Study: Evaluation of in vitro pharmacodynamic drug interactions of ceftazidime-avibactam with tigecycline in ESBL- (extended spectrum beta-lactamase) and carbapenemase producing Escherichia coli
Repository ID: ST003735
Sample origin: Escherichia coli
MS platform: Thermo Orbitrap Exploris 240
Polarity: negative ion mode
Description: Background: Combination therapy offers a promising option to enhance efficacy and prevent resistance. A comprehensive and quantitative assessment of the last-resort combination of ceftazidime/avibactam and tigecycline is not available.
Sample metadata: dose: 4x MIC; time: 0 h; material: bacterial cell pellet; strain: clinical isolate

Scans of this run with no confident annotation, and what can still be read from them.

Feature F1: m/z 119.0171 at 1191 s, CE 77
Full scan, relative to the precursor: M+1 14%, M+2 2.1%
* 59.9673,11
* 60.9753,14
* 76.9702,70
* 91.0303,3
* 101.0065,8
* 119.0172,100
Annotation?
Ion formula probably C4H7O2S-. Estimated probability 0.51.
Peak assignments: m/z 119.0172 C4H7O2S- precursor | m/z 101.0065 C4H5OS- | m/z 76.9702 CHO2S- | m/z 60.9753 CHOS-

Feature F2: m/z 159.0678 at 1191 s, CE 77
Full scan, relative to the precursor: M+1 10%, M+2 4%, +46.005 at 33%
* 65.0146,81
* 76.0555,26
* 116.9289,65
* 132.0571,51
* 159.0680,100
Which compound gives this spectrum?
C8H7N4-; most likely C8H8N4 as [M-H]-. No structure assigned. Estimated probability 0.89.
Peak assignments: m/z 159.0680 C8H7N4- precursor | m/z 132.0571 C7H6N3- | m/z 65.0146 C3HN2-

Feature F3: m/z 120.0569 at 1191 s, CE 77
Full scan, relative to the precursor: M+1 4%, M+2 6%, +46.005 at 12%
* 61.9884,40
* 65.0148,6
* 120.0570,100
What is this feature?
The ion is C6H6N3-. A better scan would help confirm this.

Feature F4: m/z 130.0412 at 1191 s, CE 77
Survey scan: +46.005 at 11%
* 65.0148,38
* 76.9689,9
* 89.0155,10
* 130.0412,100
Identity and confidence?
C7H4N3-; most likely C7H5N3 as [M-H]-. No structure assigned. A better scan would help confirm this. Estimated probability 0.83.
Candidates for C7H5N3 [M-H]-, with the chance of each: 3,4,10-triazabicyclo[5.3.0]deca-1(7),2,4,5,8-pentaene, C1=Cc2cc[nH]c2C=NN=1, p=8% | 2,5,10-triazabicyclo[5.3.0]deca-1(7),2,3,5,8-pentaene, C1=CN=Cc2cc[nH]c2N=1, p=6% | 1,4,10-triazabicyclo[5.3.0]deca-2,4,5,7,9-pentaene, C1=Cc2ccnn2C=CN=1, p=4% | 1,4,9-triazabicyclo[5.3.0]deca-2,3,5,7,9-pentaene, C1=Cn2cncc2C=CN=1, p=3% | something else, p=79%
Peak assignments: m/z 130.0412 C7H4N3- precursor | m/z 65.0148 C3HN2-

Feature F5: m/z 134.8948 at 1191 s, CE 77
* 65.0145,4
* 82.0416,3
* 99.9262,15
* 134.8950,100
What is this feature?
Likely inorganic or metal-containing ion. A better scan would help confirm this. Estimated probability 0.78. The spectrum may be mixed.

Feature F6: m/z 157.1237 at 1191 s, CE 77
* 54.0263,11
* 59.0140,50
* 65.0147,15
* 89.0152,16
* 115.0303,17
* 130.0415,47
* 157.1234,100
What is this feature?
C9H17O2-; most likely C9H18O2 as [M-H]-. No structure assigned. The spectrum may be mixed.

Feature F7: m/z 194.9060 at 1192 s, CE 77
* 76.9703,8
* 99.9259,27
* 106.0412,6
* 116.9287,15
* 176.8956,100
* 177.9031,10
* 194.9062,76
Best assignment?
Likely inorganic or metal-containing ion. Estimated probability 0.80.

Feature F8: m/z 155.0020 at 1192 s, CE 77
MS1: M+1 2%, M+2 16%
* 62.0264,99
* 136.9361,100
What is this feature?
Ion formula probably C3H7O5S-. A better scan would help confirm this.

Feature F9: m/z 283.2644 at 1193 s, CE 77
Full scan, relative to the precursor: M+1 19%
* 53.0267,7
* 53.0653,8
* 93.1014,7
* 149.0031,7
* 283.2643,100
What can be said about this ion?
The ion is C18H35O2-.

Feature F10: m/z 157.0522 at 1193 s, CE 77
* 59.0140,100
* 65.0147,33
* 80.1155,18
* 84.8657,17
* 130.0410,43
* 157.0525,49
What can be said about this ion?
The ion is C8H5N4-. A better scan would help confirm this. The spectrum may be mixed.

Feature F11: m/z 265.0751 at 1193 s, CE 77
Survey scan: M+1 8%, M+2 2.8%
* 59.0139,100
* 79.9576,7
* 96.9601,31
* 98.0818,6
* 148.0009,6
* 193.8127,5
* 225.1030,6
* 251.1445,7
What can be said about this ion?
Ion formula probably C10H17O6S-. A better scan would help confirm this. Estimated probability 0.87.
Peak assignments: m/z 96.9601 HO4S- | m/z 59.0139 C2H3O2-

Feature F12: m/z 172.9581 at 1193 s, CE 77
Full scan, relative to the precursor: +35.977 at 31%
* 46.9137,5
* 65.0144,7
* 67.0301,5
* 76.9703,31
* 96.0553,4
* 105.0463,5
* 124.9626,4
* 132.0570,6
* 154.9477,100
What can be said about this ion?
Likely inorganic or metal-containing ion. A better scan would help confirm this. Estimated probability 0.78.

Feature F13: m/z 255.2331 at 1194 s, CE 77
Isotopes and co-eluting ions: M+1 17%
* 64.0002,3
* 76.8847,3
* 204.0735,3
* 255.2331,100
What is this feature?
Ion formula probably C16H31O2-.

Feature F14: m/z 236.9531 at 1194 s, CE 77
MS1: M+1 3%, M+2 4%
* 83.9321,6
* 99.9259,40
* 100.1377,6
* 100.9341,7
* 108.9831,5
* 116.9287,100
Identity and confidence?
Likely inorganic or metal-containing ion. A better scan would help confirm this. Estimated probability 0.78.

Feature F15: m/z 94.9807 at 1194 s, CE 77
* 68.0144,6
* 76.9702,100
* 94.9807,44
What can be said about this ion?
The ion is CH3O3S-. A better scan would help confirm this. Estimated probability 0.90.
Candidates for CH4O3S [M-H]-, with the chance of each: Methanesulfonic acid, CS(=O)(=O)O, p=20% | C=S(=O)(O)O, p=3% | something else, p=77%
Peak assignments: m/z 94.9807 CH3O3S- precursor | m/z 76.9702 CHO2S-
